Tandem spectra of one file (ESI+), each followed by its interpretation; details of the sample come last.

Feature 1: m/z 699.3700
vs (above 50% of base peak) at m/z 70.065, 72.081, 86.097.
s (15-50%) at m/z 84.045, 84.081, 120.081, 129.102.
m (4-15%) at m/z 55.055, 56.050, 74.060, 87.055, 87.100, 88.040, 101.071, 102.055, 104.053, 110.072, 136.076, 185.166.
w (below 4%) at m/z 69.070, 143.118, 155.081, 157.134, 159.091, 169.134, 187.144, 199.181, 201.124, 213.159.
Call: Small ions: 120.081 C8H10N+, 102.055 C4H8NO2+, 101.071 C4H9N2O+, 88.040 C3H6NO2+, 87.055 C3H7N2O+, 86.097 C5H12N+, 84.081 C5H10N+, 84.045 C4H6NO+, 74.060 C3H8NO+, 72.081 C4H10N+, 70.065 C4H8N+, 56.050 C3H6N+, 55.055 C4H7+. Formula candidates: C34H55N2O13+ 0.14. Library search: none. Observed at 3.9 min.

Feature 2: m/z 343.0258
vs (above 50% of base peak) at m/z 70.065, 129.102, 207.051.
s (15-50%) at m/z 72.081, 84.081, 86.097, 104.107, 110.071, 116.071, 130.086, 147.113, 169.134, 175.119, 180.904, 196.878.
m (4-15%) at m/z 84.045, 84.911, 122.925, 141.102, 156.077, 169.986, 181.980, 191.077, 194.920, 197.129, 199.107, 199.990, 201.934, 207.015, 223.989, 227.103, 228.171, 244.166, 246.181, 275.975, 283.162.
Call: Small ions: 116.071 C5H10NO2+, 110.071 C5H8N3+, 104.107 C5H14NO+, 86.097 C5H12N+, 84.081 C5H10N+, 84.045 C4H6NO+, 72.081 C4H10N+, 70.065 C4H8N+. No confident formula. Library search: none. Observed at 0.2 min.

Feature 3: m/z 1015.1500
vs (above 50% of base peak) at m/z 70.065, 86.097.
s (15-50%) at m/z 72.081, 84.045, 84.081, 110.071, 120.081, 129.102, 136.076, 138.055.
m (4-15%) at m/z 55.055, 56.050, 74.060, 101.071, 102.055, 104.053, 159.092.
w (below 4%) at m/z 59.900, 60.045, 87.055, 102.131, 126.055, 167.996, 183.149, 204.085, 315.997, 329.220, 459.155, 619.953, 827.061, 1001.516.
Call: Small ions: 159.092 C10H11N2+, 136.076 C8H10NO+, 120.081 C8H10N+, 102.055 C4H8NO2+, 101.071 C4H9N2O+, 86.097 C5H12N+, 84.081 C5H10N+, 84.045 C4H6NO+, 74.060 C3H8NO+, 72.081 C4H10N+, 70.065 C4H8N+, 56.050 C3H6N+. No confident formula. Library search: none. Observed at 5.1 min.

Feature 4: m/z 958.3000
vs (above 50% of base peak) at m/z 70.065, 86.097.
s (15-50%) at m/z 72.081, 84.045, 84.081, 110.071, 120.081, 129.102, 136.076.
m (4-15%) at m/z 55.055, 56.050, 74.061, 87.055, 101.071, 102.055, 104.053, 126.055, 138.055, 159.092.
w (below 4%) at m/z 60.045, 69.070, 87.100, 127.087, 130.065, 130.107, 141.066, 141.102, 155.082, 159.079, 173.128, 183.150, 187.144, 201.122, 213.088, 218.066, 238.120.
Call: Small ions: 159.092 C10H11N2+, 138.055 C7H8NO2+, 136.076 C8H10NO+, 120.081 C8H10N+, 102.055 C4H8NO2+, 101.071 C4H9N2O+, 87.055 C3H7N2O+, 86.097 C5H12N+, 84.081 C5H10N+, 84.045 C4H6NO+, 74.061 C3H8NO+, 72.081 C4H10N+, 70.065 C4H8N+, 56.050 C3H6N+, 55.055 C4H7+. No confident formula. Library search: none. Observed at 4.6 min.

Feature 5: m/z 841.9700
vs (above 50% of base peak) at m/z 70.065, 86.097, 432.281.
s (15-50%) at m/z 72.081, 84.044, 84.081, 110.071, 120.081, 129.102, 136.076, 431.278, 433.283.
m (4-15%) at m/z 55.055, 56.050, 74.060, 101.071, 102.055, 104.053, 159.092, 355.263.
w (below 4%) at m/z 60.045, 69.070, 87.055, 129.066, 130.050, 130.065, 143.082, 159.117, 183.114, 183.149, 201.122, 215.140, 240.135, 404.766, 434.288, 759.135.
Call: Small ions: 136.076 C8H10NO+, 120.081 C8H10N+, 102.055 C4H8NO2+, 101.071 C4H9N2O+, 86.097 C5H12N+, 84.081 C5H10N+, 84.044 C4H6NO+, 74.060 C3H8NO+, 72.081 C4H10N+, 70.065 C4H8N+, 56.050 C3H6N+, 55.055 C4H7+. No confident formula. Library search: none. Observed at 4.5 min.

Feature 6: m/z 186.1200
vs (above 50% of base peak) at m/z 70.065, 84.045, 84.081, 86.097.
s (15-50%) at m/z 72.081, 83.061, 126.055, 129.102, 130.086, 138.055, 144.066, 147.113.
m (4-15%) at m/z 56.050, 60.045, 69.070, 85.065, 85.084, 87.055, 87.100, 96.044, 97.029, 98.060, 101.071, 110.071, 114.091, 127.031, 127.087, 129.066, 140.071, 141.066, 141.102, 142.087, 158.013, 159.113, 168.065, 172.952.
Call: Small ions: 147.113 C6H15N2O2+, 86.097 C5H12N+, 72.081 C4H10N+, 60.045 C2H6NO+. No confident formula. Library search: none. Observed at 0.3 min.

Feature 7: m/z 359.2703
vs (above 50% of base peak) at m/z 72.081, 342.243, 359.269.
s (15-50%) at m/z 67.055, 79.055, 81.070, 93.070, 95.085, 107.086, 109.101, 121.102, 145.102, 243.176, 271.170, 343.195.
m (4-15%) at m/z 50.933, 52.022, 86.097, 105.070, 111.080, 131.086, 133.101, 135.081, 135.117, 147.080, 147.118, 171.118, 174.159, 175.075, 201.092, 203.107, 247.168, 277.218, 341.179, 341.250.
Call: Tentative composition C22H35N2O2+. Estimated probability 0.72. Observed at 4.3 min.
Assigned peaks: 359.269 = precursor; 342.243 = C22H32NO2+ loss of NH3; 277.218 = C18H29O2+ loss of C4H6N2; 271.170 = C18H23O2+ loss of C4H12N2; 247.168 = C16H23O2+; 243.176 = C17H23O+; 203.107 = C13H15O2+; 201.092 = C13H13O2+; 175.075 = C11H11O2+; 171.118 = C13H15+; 147.118 = C11H15+; 147.080 = C10H11O+; 145.102 = C11H13+; 135.117 = C10H15+; 135.081 = C9H11O+; 133.101 = C10H13+; 131.086 = C10H11+; 121.102 = C9H13+; 111.080 = C7H11O+; 109.101 = C8H13+; 107.086 = C8H11+; 105.070 = C8H9+; 95.085 = C7H11+; 93.070 = C7H9+; 86.097 = C5H12N+; 81.070 = C6H9+; 79.055 = C6H7+; 72.081 = C4H10N+; 67.055 = C5H7+

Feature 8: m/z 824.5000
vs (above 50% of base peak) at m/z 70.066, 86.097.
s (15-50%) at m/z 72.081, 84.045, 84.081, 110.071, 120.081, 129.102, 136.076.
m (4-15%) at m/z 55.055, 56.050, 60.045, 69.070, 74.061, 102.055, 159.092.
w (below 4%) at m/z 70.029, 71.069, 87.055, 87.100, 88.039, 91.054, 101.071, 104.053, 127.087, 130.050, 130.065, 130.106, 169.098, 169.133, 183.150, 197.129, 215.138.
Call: Small ions: 159.092 C10H11N2+, 136.076 C8H10NO+, 120.081 C8H10N+, 110.071 C5H8N3+, 102.055 C4H8NO2+, 86.097 C5H12N+, 84.081 C5H10N+, 84.045 C4H6NO+, 74.061 C3H8NO+, 72.081 C4H10N+, 70.066 C4H8N+, 69.070 C5H9+, 60.045 C2H6NO+, 56.050 C3H6N+, 55.055 C4H7+. No confident formula. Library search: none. Observed at 4.5 min.

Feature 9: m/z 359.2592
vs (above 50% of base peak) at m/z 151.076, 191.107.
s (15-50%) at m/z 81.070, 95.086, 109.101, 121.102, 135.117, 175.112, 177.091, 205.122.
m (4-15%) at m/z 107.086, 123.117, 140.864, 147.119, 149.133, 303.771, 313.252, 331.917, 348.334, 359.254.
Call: Tentative composition C23H35O3+. Estimated probability 0.82. Observed at 6.8 min.
Assigned peaks: 359.254 = precursor; 313.252 = C22H33O+ loss of CH2O2; 205.122 = C13H17O2+; 191.107 = C12H15O2+; 177.091 = C11H13O2+; 175.112 = C12H15O+; 151.076 = C9H11O2+; 149.133 = C11H17+; 135.117 = C10H15+; 123.117 = C9H15+; 121.102 = C9H13+; 109.101 = C8H13+; 107.086 = C8H11+; 95.086 = C7H11+; 81.070 = C6H9+

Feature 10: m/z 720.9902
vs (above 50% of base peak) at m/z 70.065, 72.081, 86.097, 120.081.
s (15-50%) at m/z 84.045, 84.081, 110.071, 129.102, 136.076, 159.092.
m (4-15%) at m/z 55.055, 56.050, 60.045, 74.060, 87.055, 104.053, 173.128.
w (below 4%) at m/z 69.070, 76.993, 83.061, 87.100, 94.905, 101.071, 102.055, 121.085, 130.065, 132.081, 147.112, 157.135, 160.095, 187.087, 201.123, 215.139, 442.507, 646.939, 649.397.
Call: Small ions: 159.092 C10H11N2+, 136.076 C8H10NO+, 120.081 C8H10N+, 87.055 C3H7N2O+, 86.097 C5H12N+, 84.081 C5H10N+, 84.045 C4H6NO+, 74.060 C3H8NO+, 72.081 C4H10N+, 70.065 C4H8N+, 60.045 C2H6NO+, 56.050 C3H6N+. No confident formula. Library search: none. Observed at 4.3 min.

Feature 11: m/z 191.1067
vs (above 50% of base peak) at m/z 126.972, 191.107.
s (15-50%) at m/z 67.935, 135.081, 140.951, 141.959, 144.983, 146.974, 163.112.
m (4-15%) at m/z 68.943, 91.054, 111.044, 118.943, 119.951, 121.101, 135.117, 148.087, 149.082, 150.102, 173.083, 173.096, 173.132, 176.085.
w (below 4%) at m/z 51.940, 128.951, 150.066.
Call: The ion is C12H15O2+. Possibly formed in the source. Observed at 8.5 min.

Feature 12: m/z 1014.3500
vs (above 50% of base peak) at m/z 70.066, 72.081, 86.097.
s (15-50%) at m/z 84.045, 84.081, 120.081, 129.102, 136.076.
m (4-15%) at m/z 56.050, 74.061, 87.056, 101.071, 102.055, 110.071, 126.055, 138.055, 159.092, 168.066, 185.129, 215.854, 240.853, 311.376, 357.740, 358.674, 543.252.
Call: Small ions: 168.066 C8H10NO3+, 159.092 C10H11N2+, 126.055 C6H8NO2+, 120.081 C8H10N+, 102.055 C4H8NO2+, 101.071 C4H9N2O+, 87.056 C3H7N2O+, 86.097 C5H12N+, 84.081 C5H10N+, 84.045 C4H6NO+, 74.061 C3H8NO+, 72.081 C4H10N+, 70.066 C4H8N+, 56.050 C3H6N+. No confident formula. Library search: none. Observed at 5.4 min.

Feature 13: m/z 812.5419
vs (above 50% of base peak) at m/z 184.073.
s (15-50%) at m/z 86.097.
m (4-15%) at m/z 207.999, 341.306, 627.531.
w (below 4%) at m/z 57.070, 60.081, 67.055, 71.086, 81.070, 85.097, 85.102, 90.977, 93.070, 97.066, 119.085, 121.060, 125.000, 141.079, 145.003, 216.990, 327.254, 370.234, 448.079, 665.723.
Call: Likely the lipid PS 38:4 (C44H78NO10P, [M+H]+). Estimated probability 0.88. Observed at 11.8 min.
Assigned peaks: 341.306 = C21H41O3+; 184.073 = C5H15NO4P+; 86.097 = C5H12N+

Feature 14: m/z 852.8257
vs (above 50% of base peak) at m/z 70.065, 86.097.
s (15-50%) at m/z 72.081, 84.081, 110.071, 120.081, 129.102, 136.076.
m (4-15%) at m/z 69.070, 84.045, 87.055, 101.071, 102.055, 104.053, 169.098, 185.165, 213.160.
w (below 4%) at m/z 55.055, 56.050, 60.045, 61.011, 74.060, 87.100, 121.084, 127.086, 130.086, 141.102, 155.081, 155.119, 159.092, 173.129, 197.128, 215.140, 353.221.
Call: Small ions: 136.076 C8H10NO+, 120.081 C8H10N+, 110.071 C5H8N3+, 102.055 C4H8NO2+, 101.071 C4H9N2O+, 87.055 C3H7N2O+, 86.097 C5H12N+, 84.081 C5H10N+, 84.045 C4H6NO+, 72.081 C4H10N+, 70.065 C4H8N+, 69.070 C5H9+. No confident formula. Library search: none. Observed at 4.0 min.

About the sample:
Source: Mus musculus
MS platform: Q Exactive
Preparation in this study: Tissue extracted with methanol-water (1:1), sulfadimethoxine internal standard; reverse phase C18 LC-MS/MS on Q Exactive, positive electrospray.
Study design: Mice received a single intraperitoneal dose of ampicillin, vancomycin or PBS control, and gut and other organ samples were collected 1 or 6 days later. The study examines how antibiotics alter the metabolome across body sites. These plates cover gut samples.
This injection: material: caecum; method: reverse phase C18, positive ESI, Q Exactive; extract: methanol-water (1:1)
Study: ABX 3D Mouse Plates 1-16
